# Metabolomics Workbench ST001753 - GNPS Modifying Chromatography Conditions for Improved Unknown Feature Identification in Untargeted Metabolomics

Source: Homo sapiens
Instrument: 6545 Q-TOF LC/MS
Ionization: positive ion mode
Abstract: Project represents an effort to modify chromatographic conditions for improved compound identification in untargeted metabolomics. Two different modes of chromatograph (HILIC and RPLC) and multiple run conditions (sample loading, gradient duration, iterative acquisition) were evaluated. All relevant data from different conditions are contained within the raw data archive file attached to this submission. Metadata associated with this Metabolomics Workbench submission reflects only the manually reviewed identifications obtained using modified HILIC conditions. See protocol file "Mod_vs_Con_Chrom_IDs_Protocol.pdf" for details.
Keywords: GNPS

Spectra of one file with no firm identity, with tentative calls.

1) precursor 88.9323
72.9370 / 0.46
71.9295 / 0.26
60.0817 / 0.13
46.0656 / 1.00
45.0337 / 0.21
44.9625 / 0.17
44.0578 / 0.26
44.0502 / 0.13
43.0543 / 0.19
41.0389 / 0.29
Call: Likely iron adduct ion: FeHO2+.

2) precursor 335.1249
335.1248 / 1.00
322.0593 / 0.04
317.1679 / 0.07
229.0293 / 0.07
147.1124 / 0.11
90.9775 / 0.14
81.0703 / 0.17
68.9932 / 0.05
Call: Small ions: 147.1124 C6H15N2O2+, 81.0703 C6H9+.

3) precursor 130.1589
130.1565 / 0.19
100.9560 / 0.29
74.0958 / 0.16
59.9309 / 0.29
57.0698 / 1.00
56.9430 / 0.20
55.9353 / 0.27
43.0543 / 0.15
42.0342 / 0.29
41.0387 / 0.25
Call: Composition C8H20N+; not identified further.
